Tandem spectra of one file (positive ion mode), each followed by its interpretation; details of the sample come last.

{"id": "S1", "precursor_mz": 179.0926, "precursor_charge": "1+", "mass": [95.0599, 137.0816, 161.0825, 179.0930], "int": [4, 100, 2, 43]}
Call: Likely formula C8H10N4O ([M+H]+, ion C8H11N4O+). (p = 0.89). Elutes at 1 s.
Peak assignments: 179.0930 = C8H11N4O+ (precursor); 137.0816 = C6H9N4+ loss of C2H2O; 95.0599 = C5H7N2+ loss of C3H4N2O

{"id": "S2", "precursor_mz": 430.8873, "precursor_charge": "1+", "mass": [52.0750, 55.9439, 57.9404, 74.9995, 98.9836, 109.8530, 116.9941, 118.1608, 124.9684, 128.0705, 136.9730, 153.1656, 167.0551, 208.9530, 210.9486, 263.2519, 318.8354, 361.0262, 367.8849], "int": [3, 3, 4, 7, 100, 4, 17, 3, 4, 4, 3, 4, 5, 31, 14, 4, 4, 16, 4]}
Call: Reads as inorganic or metal-containing ion. (p = 0.80). Elutes at 9 s.

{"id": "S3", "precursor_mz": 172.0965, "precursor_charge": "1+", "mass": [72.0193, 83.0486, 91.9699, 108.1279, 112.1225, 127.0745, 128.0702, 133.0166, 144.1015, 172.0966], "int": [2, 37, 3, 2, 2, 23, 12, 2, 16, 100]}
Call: Likely formula C8H13NO3 ([M+H]+, ion C8H14NO3+). (p = 0.84). Elutes at 9 s.
Peak assignments: 172.0966 = C8H14NO3+ (precursor); 144.1015 = C7H14NO2+ loss of CO; 128.0702 = C6H10NO2+ loss of C2H4O; 127.0745 = C7H11O2+ loss of CH3NO; 83.0486 = C5H7O+ loss of C3H7NO2
Chance of each structure for C8H13NO3 [M+H]+: 1,4-dioxa-8-azaspiro[4.5]decane-8-carbaldehyde, O=CN1CCC2(CC1)OCCO2 0.36; 1,4-dioxa-9-azaspiro[4.5]decane-9-carbaldehyde, O=CN1CCCC2(C1)OCCO2 0.07; other 0.57

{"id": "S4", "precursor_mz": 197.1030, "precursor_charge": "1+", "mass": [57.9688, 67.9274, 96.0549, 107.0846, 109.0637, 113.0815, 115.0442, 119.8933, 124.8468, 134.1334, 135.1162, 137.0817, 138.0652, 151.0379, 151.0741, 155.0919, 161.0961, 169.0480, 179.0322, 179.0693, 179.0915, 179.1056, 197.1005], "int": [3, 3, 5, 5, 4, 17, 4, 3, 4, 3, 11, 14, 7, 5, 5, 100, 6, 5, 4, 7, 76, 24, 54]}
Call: Neutral losses: H2O to 179.0915, C2H2O to 155.0919, C2H4O2 to 137.0817. Formula candidates: C8H13N4O2+ (score 0.86, explains 48%). Top candidate: [M+H]+ of C8H12N4O2. Under C8H13N4O2+: fragment formulas: 179.0915 C8H11N4O+, 155.0919 C6H11N4O+, 138.0652 C6H8N3O+, 137.0817 C6H9N4+, 113.0815 C4H9N4+, 96.0549 C4H6N3+. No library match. Elutes at 12 s.

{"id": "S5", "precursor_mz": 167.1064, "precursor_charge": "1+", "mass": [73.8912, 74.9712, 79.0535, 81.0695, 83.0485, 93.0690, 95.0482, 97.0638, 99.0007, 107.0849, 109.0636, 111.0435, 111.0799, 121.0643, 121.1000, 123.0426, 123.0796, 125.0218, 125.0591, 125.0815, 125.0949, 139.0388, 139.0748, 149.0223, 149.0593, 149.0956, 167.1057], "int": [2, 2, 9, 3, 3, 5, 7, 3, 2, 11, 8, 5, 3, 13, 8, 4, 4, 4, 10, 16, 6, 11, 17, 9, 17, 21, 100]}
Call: Likely formula C10H14O2 ([M+H]+, ion C10H15O2+). (p = 0.81). Elutes at 13 s.
Peak assignments: 167.1057 = C10H15O2+ (precursor); 149.0956 = C10H13O+ loss of H2O; 139.0748 = C8H11O2+ loss of C2H4; 125.0949 = C8H13O+ loss of C2H2O; 125.0591 = C7H9O2+ loss of C3H6; 123.0796 = C8H11O+ loss of C2H4O; 123.0426 = C7H7O2+ loss of C3H8; 121.1000 = C9H13+ loss of CH2O2; 121.0643 = C8H9O+ loss of C2H6O; 111.0799 = C7H11O+ loss of C3H4O; 111.0435 = C6H7O2+ loss of C4H8; 109.0636 = C7H9O+ loss of C3H6O; 107.0849 = C8H11+ loss of C2H4O2; 97.0638 = C6H9O+ loss of C4H6O; 95.0482 = C6H7O+ loss of C4H8O; 93.0690 = C7H9+ loss of C3H6O2; 83.0485 = C5H7O+ loss of C5H8O; 81.0695 = C6H9+ loss of C4H6O2; 79.0535 = C6H7+ loss of C4H8O2

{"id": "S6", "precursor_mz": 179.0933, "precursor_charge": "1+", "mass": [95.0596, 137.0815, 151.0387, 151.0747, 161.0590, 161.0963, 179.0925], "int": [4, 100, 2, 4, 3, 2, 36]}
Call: Neutral losses: C2H2O to 137.0815. Small ions: 137.0815 C6H9N4+. Formula: undetermined. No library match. Elutes at 29 s.

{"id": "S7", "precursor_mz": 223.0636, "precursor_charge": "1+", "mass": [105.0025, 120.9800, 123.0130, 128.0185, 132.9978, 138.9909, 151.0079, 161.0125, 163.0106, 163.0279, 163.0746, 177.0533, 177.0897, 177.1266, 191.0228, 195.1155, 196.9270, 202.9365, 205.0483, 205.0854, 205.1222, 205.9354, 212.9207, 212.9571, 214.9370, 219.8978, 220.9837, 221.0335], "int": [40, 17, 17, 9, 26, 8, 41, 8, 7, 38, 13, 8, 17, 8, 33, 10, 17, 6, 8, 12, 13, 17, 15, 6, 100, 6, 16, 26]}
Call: Formula: undetermined. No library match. Elutes at 34 s.

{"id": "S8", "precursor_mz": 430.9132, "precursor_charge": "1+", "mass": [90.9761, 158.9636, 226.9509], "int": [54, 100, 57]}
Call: Reads as salt cluster ion (C6H6O12Na7+). (p = 0.84). Elutes at 35 s.

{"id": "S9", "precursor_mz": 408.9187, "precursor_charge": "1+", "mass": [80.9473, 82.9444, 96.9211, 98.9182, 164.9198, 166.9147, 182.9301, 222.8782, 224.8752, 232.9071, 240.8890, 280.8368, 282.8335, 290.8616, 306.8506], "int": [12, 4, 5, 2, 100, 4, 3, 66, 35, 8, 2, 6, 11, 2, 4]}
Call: Reads as inorganic or metal-containing ion. (p = 0.80). Elutes at 36 s.

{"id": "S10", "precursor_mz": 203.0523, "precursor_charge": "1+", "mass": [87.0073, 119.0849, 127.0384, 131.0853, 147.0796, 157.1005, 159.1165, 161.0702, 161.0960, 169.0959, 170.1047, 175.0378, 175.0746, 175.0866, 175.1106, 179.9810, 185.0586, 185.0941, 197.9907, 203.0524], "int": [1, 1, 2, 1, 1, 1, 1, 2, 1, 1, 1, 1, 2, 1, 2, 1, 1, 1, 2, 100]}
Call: Small ions: 131.0853 C10H11+. Formula: undetermined. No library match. Elutes at 37 s.

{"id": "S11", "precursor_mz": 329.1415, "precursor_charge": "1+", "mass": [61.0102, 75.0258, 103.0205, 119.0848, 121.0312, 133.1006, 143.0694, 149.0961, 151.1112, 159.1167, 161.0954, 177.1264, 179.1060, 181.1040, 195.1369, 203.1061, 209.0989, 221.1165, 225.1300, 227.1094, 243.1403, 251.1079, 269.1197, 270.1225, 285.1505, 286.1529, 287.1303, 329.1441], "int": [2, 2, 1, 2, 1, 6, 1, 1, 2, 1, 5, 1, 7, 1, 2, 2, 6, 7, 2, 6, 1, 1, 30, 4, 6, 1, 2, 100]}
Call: Neutral losses: CO2 to 285.1505, C2H4O2 to 269.1197. Formula candidates: C16H25O5S+ (score 0.88, explains 92%). Under C16H25O5S+: main product ions: 287.1303 C14H23O4S+, 285.1505 C15H25O3S+, 269.1197 C14H21O3S+, 243.1403 C13H23O2S+, 227.1094 C12H19O2S+, 225.1300 C13H21OS+, 221.1165 C13H17O3+, 209.0989 C12H17OS+, 203.1061 C13H15O2+, 195.1369 C12H19O2+, 181.1040 C11H17S+, 179.1060 C11H15O2+, 161.0954 C11H13O+, 151.1112 C10H15O+, 143.0694 C7H11O3+, 133.1006 C10H13+, 119.0848 C9H11+, 103.0205 C4H7OS+, 75.0258 C3H7S+, 61.0102 C2H5S+. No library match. Elutes at 41 s.

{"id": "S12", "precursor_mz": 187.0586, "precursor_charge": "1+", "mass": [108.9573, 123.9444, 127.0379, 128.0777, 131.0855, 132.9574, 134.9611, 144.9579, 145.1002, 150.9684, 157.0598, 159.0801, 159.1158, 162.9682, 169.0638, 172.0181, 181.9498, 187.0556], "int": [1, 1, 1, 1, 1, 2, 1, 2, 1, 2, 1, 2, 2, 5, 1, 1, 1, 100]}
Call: Neutral losses: C2H4O2 to 127.0379. Small ions: 157.0598 C6H9N2O3+. Formula: undetermined. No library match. Elutes at 49 s.

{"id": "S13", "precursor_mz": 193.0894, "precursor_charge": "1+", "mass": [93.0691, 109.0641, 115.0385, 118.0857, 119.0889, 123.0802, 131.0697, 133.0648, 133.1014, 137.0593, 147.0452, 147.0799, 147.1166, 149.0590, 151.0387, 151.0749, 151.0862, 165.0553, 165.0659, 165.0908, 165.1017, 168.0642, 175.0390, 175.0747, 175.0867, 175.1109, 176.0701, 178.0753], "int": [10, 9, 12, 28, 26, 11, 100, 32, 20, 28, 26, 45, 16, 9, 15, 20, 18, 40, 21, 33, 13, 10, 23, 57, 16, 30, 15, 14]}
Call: Neutral losses: C2H2O3 to 119.0889. Small ions: 131.0697 C6H11O3+. Formula: undetermined. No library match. Elutes at 54 s.

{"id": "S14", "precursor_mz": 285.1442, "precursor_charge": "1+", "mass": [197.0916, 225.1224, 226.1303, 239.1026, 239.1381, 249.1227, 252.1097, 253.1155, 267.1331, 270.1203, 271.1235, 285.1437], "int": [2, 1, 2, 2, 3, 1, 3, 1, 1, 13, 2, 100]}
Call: Likely Palythene, CC=CNC1=C(OC)C(=NCC(=O)O)CC(O)(CO)C1 (C13H20N2O5, [M+H]+). Likely class: Carboxylic acids and derivatives. (p = 0.74). Elutes at 56 s.
Peak assignments: 285.1437 = C13H21N2O5+ (precursor); 270.1203 = C12H18N2O5+•; 267.1331 = C13H19N2O4+ loss of H2O; 252.1097 = C12H16N2O4+•; 249.1227 = C13H17N2O3+ loss of 2 H2O; 239.1381 = C12H19N2O3+ loss of CH2O2; 239.1026 = C11H15N2O4+ loss of C2H6O; 226.1303 = C11H18N2O3+•; 225.1224 = C11H17N2O3+ (piece *N=C1CC(O)(CO)CC(NC=CC)=C1OC); 197.0916 = C9H13N2O3+ loss of C4H8O2
Chance of each structure for C13H20N2O5 [M+H]+: Palythene, CC=CNC1=C(OC)C(=NCC(=O)O)CC(O)(CO)C1 0.74; other 0.26

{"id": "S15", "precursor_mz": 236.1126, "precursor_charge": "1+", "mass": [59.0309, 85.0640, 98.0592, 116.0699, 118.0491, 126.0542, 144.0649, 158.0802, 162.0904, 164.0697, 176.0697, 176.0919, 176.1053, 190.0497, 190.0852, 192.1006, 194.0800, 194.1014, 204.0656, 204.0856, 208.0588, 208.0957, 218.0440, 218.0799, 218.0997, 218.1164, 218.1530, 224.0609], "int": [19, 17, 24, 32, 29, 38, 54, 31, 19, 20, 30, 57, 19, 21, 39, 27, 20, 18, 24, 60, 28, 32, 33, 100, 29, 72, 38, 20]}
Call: The ion is C9H18NO6+. This ion alone may not settle the call. Elutes at 57 s.

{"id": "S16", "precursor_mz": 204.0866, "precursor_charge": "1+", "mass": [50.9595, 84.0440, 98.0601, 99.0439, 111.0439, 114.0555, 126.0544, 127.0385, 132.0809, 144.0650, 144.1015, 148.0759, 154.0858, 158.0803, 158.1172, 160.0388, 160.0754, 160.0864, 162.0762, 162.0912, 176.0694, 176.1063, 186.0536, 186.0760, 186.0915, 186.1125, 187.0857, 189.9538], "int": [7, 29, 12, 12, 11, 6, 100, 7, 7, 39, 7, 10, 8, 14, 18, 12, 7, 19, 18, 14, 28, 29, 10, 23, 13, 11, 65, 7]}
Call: Neutral losses: H2O to 186.0760, C2H2O to 162.0762, CH2O2 to 158.0803, C2H4O2 to 144.0650. Small ions: 160.0864 C9H10N3+, 158.0803 C7H12NO3+, 154.0858 C8H12NO2+, 144.1015 C7H14NO2+, 144.0650 C6H10NO3+, 127.0385 C6H7O3+, 126.0544 C6H8NO2+, 111.0439 C6H7O2+, 99.0439 C5H7O2+, 98.0601 C5H8NO+, 84.0440 C4H6NO+. Formula: undetermined. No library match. Elutes at 59 s.

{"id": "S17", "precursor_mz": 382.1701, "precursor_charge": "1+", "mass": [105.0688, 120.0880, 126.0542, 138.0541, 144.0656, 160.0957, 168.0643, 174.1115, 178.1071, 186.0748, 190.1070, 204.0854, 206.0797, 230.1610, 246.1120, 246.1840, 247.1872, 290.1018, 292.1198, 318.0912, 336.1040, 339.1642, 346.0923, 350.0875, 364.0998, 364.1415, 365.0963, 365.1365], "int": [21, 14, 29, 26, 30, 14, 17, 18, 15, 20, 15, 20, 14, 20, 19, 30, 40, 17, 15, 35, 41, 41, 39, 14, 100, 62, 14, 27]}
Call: Ion formula probably C15H28NO10+. This scan alone may not settle the call. Elutes at 64 s.

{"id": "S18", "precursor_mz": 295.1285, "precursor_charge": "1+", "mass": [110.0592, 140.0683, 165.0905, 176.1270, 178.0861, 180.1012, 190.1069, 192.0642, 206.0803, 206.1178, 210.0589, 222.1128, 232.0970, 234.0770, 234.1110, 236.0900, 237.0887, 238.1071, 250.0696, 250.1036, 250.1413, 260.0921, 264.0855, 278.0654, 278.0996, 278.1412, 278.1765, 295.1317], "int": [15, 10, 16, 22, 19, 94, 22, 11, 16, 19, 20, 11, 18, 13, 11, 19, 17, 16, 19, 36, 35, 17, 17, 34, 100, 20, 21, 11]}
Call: Ion formula probably C14H19N2O5+. Elutes at 66 s.

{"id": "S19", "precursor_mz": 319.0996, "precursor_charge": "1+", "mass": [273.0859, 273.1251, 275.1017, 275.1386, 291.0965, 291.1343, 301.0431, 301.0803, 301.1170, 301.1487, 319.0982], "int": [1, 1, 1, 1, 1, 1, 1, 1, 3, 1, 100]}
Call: The ion is C11H20NaO9+. This scan alone may not settle the call. Elutes at 67 s.

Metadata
Source given for the study: environmental samples
Mass spectrometer: LTQ Orbitrap Elite
Sample: setting: coastal pier, diel sampling; material: seawater dissolved organic matter; method: positive mode DDA LC-MS/MS, LTQ Orbitrap Elite; extract: PPL solid-phase extraction
Project: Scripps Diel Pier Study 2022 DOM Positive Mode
